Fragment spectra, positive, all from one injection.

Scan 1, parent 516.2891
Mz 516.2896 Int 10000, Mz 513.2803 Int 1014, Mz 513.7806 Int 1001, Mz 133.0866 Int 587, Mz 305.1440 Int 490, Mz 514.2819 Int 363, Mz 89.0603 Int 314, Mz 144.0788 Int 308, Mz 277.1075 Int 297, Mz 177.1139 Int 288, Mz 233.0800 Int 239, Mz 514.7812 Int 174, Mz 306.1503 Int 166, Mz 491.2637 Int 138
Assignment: Small ions: 89.0603 C4H9O2+. It comes off at 3.9 min.

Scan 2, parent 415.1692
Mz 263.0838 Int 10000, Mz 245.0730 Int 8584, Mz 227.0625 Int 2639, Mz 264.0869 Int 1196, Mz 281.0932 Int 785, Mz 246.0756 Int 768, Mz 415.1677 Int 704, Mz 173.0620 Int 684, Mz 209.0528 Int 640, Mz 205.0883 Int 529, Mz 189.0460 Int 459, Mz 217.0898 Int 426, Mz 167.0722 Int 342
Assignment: Candidate ion formulas, none certain: C22H27N2O4S+, score 0.42. It comes off at 3.5 min.

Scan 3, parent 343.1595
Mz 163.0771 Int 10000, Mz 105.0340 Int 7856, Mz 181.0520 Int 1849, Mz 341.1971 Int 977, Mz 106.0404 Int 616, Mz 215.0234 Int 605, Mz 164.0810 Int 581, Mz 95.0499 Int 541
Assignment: [M+H]+ of C20H22O5; best candidate, uncertain: Di(propylene glycol) dibenzoate, CC(COCC(C)OC(=O)c1ccccc1)OC(=O)c1ccccc1. Class: Benzene and substituted derivatives. It comes off at 3.2 min.
Fragment ions: 95.0499 C6H7O+ | 105.0340 C7H5O+ | 163.0771 C10H11O2+ | 181.0520 C9H9O4+
Possible structures for C20H22O5 [M+H]+ (probability): Di(propylene glycol) dibenzoate, CC(COCC(C)OC(=O)c1ccccc1)OC(=O)c1ccccc1 0.60 | 2-(2-benzoyloxypropoxy)propyl benzoate, CC(COC(=O)c1ccccc1)OCC(C)OC(=O)c1ccccc1 0.11 | 3-(3-benzoyloxypropoxy)propyl benzoate, O=C(OCCCOCCCOC(=O)c1ccccc1)c1ccccc1 0.10 | 2-(1-benzoyloxypropan-2-yloxy)propyl benzoate, CC(COC(=O)c1ccccc1)OC(C)COC(=O)c1ccccc1 0.09 | not listed 0.10

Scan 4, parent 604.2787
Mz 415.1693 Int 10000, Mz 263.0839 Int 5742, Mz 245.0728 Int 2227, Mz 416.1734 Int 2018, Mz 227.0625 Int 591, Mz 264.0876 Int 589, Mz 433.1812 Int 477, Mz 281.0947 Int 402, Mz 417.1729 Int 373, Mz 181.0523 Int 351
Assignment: Ion C30H39N5NaO7+, likely [M+Na]+ of C30H39N5O7; structure open. This ion alone may not settle the call. It comes off at 3.5 min.

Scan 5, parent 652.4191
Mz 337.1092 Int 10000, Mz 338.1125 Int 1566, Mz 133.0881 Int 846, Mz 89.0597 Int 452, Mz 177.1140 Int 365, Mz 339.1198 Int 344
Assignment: Tentative composition C28H62NO15+. It comes off at 3.5 min.

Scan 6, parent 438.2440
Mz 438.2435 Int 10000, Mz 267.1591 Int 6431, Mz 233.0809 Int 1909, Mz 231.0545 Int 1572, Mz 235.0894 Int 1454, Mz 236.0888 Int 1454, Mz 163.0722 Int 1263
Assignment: Candidate ion formulas, none certain: C22H36N3O4S+, score 0.08. It comes off at 3.1 min.

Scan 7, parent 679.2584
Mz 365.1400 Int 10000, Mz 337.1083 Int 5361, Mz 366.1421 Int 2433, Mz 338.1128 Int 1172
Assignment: Candidate ion formulas, none certain: C33H43O15+, score 0.37. It comes off at 2.8 min.

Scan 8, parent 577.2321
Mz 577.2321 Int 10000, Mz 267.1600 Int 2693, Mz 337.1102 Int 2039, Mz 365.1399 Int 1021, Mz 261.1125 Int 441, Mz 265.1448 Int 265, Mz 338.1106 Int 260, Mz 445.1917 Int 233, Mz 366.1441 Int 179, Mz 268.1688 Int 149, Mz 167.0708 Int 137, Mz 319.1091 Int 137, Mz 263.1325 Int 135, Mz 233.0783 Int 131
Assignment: Tentative composition C27H38NaO12+. It comes off at 3.5 min.
Fragment ions: 167.0708 C9H11O3+ | 233.0783 C11H14NaO4+ | 265.1448 C15H21O4+ | 445.1917 C24H29O8+ | 577.2321 C27H38NaO12+ precursor
Possible structures for C27H38O12 [M+Na]+ (probability): Ssioriside, COc1cc(CC(CO)C(COC2OCC(O)C(O)C2O)Cc2cc(OC)c(O)c(OC)c2)cc(OC)c1O 0.44 | not listed 0.56

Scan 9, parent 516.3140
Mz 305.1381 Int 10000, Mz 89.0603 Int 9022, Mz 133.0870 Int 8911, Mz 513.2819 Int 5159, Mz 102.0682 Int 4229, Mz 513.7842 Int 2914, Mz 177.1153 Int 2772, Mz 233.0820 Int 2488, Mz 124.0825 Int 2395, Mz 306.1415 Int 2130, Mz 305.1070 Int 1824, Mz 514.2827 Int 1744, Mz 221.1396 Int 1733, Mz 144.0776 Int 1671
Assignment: Tentative composition C26H46NO9+. This scan alone may not settle the call. It comes off at 3.9 min.
Fragment ions: 89.0603 C4H9O2+ | 133.0870 C6H13O3+ | 221.1396 C10H21O5+ | 233.0820 C13H13O4+

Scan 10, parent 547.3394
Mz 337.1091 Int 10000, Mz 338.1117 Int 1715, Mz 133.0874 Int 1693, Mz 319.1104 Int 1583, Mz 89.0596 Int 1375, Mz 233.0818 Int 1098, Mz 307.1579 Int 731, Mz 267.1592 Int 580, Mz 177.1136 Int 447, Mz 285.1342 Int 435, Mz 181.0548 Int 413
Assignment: The ion is C24H51O13+. Some main peaks are unassigned, so the spectrum may be mixed. It comes off at 3.3 min.

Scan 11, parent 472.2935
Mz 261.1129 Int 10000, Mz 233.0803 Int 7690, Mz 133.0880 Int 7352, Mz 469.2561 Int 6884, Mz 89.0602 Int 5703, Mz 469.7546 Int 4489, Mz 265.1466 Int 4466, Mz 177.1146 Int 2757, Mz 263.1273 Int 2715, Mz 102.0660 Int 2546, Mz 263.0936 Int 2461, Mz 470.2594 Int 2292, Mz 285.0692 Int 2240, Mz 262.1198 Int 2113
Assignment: Tentative composition C24H42NO8+. This scan alone may not settle the call. It comes off at 3.9 min.

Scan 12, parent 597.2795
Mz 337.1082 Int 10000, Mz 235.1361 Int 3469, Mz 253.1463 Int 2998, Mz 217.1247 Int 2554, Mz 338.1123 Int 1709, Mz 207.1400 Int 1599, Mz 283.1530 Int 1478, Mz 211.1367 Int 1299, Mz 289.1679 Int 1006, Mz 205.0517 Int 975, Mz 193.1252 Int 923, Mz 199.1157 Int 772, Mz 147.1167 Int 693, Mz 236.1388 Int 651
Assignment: Ion C26H45O15+, likely [M+H]+ of C26H44O15; structure open. This scan alone may not settle the call. It comes off at 3.3 min.
Fragment ions: 147.1167 C11H15+ | 205.0517 C11H9O4+ | 207.1400 C13H19O2+ | 217.1247 C14H17O2+ | 235.1361 C14H19O3+ | 253.1463 C14H21O4+ | 283.1530 C15H23O5+ | 289.1679 C14H25O6+

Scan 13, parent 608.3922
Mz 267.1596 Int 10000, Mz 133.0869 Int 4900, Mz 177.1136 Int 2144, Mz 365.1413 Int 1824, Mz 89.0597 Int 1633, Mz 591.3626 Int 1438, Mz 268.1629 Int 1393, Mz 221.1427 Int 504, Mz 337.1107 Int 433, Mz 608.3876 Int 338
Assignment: [M+NH4]+ of C26H54O14, probably HO-PEG13-OH, OCCOCCOCCOCCOCCOCCOCCOCCOCCOCCOCCOCCOCCO. This scan alone may not settle the call. It comes off at 3.4 min.
Fragment ions: 89.0597 C4H9O2+ (piece *CCOCCO) | 133.0869 C6H13O3+ (piece *CCOCCOCCO) | 177.1136 C8H17O4+ (piece *CCOCCOCCOCCO) | 267.1596 C15H23O4+ | 591.3626 C26H55O14+ (NH3 lost) | 608.3876 C26H58NO14+ precursor
Possible structures for C26H54O14 [M+NH4]+ (probability): HO-PEG13-OH, OCCOCCOCCOCCOCCOCCOCCOCCOCCOCCOCCOCCOCCO 0.82 | not listed 0.18

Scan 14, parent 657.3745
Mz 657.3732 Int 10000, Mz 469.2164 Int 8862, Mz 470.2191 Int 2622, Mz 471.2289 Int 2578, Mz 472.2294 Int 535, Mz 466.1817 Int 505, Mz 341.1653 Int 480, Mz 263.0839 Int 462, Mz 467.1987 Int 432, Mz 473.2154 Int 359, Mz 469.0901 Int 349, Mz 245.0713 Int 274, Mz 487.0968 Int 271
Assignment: Tentative composition C28H58NaO15+. This ion alone may not settle the call. It comes off at 3.5 min.

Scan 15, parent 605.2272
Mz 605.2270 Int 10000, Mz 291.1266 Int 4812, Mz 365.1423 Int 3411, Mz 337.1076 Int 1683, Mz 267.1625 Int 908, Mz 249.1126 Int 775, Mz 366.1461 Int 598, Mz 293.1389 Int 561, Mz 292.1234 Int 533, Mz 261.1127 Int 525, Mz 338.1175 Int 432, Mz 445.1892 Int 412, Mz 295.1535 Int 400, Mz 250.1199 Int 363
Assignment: Tentative composition C28H38NaO13+. It comes off at 3.2 min.
Fragment ions: 267.1625 C15H23O4+ | 291.1266 C16H19O5+ | 605.2270 C28H38NaO13+ precursor
Possible structures for C28H38O13 [M+Na]+ (probability): Lyoniresinol 9'-glucoside, COc1cc(C2c3c(cc(OC)c(O)c3OC)CC(CO)C2COC2OC(CO)C(O)C(O)C2O)cc(OC)c1O 0.21 | not listed 0.79

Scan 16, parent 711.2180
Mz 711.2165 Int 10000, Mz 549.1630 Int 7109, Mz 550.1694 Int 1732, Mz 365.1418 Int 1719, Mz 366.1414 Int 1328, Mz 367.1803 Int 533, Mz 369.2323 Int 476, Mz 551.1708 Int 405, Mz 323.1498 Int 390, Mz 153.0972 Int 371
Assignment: Tentative composition C30H40NaO18+. It comes off at 3.2 min.
Fragment ions: 369.2323 C20H33O6+ | 711.2165 C30H40NaO18+ precursor

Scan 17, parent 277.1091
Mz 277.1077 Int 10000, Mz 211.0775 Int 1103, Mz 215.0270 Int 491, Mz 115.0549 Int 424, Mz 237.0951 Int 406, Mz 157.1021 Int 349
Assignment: Tentative composition C15H17O5+. This scan alone may not settle the call. It comes off at 3.9 min.
Fragment ions: 115.0549 C9H7+ | 157.1021 C12H13+ | 211.0775 C14H11O2+ (CH6O3 lost) | 277.1077 C15H17O5+ precursor

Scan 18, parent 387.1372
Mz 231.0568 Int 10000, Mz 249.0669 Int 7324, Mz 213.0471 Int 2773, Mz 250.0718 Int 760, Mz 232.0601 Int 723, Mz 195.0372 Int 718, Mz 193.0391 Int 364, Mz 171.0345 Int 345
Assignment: Likely metal adduct ion. It comes off at 3.0 min.

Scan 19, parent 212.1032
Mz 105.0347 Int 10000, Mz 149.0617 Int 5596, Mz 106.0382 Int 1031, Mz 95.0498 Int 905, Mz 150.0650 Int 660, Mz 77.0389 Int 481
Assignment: Candidate ion formulas, none certain: C9H14N3O3+, score 0.83. Top candidate: [M+H]+ of C9H13N3O3. Under C9H14N3O3+: main product ions: 105.0347 C7H5O+, 95.0498 C6H7O+, 77.0389 C6H5+. It comes off at 3.7 min.

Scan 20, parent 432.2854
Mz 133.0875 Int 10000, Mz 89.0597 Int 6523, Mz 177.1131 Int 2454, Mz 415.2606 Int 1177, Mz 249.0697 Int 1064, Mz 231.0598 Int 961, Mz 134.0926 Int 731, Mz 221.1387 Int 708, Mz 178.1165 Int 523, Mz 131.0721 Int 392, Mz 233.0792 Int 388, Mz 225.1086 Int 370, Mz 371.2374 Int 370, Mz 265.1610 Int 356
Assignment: [M+NH4]+ of C18H38O10, probably Nonaethylene glycol, OCCOCCOCCOCCOCCOCCOCCOCCOCCO. It comes off at 3.0 min.
Fragment ions: 89.0597 C4H9O2+ (piece *CCOCCO) | 133.0875 C6H13O3+ (piece *CCOCCOCCO) | 177.1131 C8H17O4+ (piece *CCOCCOCCOCCO) | 221.1387 C10H21O5+ (piece *CCOCCOCCOCCOCCO)
Possible structures for C18H38O10 [M+NH4]+ (probability): Nonaethylene glycol, OCCOCCOCCOCCOCCOCCOCCOCCOCCO 0.85 | not listed 0.15

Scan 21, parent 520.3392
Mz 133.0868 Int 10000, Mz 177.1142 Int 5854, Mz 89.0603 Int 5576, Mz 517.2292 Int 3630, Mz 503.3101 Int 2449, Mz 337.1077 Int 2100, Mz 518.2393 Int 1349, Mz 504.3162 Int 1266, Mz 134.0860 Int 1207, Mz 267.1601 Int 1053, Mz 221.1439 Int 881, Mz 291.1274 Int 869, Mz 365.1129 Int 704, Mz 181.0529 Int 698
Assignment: [M+NH4]+ of C22H46O12, probably undecaethylene glycol, OCCOCCOCCOCCOCCOCCOCCOCCOCCOCCOCCO. It comes off at 3.2 min.
Fragment ions: 89.0603 C4H9O2+ (piece *CCOCCO) | 133.0868 C6H13O3+ (piece *CCOCCOCCO) | 177.1142 C8H17O4+ (piece *CCOCCOCCOCCO) | 267.1601 C15H23O4+ | 503.3101 C22H47O12+ (NH3 lost)
Possible structures for C22H46O12 [M+NH4]+ (probability): undecaethylene glycol, OCCOCCOCCOCCOCCOCCOCCOCCOCCOCCOCCO 0.81 | not listed 0.19

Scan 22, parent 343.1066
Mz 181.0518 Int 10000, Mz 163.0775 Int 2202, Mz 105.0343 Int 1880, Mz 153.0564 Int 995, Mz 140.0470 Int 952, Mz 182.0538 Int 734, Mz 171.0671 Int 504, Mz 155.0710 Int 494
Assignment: Tentatively COc1cc(C(=O)OCC2OC(O)C(O)C(O)C2O)cc(OC)c1O or a related isomer (C15H20O10, [M+H-H2O]+). It comes off at 3.3 min.
Fragment ions: 105.0343 C7H5O+ | 153.0564 C8H9O3+ | 155.0710 C8H11O3+ | 163.0775 C10H11O2+ | 171.0671 C8H11O4+ | 181.0518 C9H9O4+
Possible structures for C15H20O10 [M+H-H2O]+ (probability): COc1cc(C(=O)OCC2OC(O)C(O)C(O)C2O)cc(OC)c1O 0.30 | Benzoic acid + 1O, 2MeO, O-Hex, COc1cc(C(=O)OC2OC(CO)C(O)C(O)C2O)cc(OC)c1O 0.08 | COc1cc(C(=O)OC2C(O)OC(CO)C(O)C2O)cc(OC)c1O 0.05 | COc1cc(C(=O)OC2C(O)C(O)OC(CO)C2O)cc(OC)c1O (in silico) 0.04 | not listed 0.53

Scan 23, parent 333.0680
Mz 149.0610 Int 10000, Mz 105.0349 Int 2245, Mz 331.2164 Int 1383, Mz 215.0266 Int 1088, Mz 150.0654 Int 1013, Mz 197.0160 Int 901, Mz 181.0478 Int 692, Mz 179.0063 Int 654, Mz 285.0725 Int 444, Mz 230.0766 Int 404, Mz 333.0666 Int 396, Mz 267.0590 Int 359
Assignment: Candidate ion formulas, none certain: C13H14N2NaO7+, score 0.08. It comes off at 3.9 min.

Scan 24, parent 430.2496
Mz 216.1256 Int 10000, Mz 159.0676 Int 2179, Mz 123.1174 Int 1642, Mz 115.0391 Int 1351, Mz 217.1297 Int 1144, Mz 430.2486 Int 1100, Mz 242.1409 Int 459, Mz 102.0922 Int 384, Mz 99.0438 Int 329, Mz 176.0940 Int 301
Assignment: [M+H]+ of C21H35NO8, probably COC(=O)CCC(=O)OCCN1C(C)(C)CC(OC(=O)CCC(=O)OC)CC1(C)C. It comes off at 3.4 min.
Fragment ions: 115.0391 C5H7O3+ (piece *C(=O)CCC(=O)OC) | 123.1174 C9H15+ | 216.1256 C10H18NO4+ | 242.1409 C12H20NO4+ | 430.2486 C21H36NO8+ precursor
Possible structures for C21H35NO8 [M+H]+ (probability): COC(=O)CCC(=O)OCCN1C(C)(C)CC(OC(=O)CCC(=O)OC)CC1(C)C 0.78 | not listed 0.22

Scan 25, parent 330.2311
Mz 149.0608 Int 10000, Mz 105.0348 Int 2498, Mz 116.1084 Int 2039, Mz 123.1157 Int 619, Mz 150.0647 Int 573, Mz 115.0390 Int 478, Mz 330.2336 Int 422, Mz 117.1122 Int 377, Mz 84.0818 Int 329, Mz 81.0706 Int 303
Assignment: Candidate ion formulas, none certain: C17H32NO5+, score 0.15. It comes off at 2.9 min.

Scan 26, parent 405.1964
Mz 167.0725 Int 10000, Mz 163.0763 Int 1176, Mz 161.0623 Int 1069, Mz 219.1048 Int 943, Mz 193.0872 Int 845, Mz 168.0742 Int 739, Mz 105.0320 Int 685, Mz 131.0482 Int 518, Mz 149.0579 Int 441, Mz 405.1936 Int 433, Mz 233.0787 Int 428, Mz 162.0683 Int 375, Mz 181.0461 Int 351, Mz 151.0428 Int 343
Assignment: Ion C22H29O7+, likely [M+H]+ of C22H28O7; structure open. It comes off at 3.4 min.
Fragment ions: 105.0320 C7H5O+ | 131.0482 C9H7O+ | 163.0763 C10H11O2+ | 167.0725 C9H11O3+ | 193.0872 C11H13O3+ | 233.0787 C13H13O4+ | 405.1936 C22H29O7+ precursor
Possible structures (probability): COc1cc(CCC(=O)CC(O)CCc2cc(OC)c(O)c(OC)c2)ccc1O as [M+H]+ 0.09 | 5,5'-Dimethoxysecoisolariciresinol, COc1cc(CC(CO)C(CO)Cc2cc(OC)c(O)c(OC)c2)cc(OC)c1O as [M+H-H2O]+ 0.04 | COc1cc(CC(O)C(O)CC(O)CCc2cc(OC)c(O)c(OC)c2)ccc1O as [M+H-H2O]+ 0.04 | not listed 0.83

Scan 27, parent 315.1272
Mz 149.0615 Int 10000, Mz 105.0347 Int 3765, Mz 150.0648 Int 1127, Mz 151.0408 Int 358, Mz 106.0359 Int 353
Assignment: [M+H]+ of C18H18O5; best candidate, uncertain: Diethylene glycol dibenzoate, O=C(OCCOCCOC(=O)c1ccccc1)c1ccccc1. It comes off at 3.4 min.
Fragment ions: 105.0347 C7H5O+ | 149.0615 C9H9O2+
Possible structures for C18H18O5 [M+H]+ (probability): Diethylene glycol dibenzoate, O=C(OCCOCCOC(=O)c1ccccc1)c1ccccc1 0.56 | not listed 0.44

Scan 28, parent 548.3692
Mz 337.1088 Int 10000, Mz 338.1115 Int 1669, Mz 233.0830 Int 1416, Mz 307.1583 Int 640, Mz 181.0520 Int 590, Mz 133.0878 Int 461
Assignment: Tentative composition C24H54NO12+. This scan alone may not settle the call. Some main peaks are unassigned, so the spectrum may be mixed. It comes off at 3.2 min.

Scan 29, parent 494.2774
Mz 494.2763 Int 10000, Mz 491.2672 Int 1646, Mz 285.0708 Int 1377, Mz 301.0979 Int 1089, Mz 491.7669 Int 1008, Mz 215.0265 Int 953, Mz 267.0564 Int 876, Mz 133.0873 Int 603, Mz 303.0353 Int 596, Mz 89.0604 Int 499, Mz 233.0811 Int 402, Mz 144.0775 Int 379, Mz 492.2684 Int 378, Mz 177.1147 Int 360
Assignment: Tentative composition C24H41NNaO8+. This ion alone may not settle the call. It comes off at 3.9 min.

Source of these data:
Source: Homo sapiens
Mass spectrometer: maXis
Preparation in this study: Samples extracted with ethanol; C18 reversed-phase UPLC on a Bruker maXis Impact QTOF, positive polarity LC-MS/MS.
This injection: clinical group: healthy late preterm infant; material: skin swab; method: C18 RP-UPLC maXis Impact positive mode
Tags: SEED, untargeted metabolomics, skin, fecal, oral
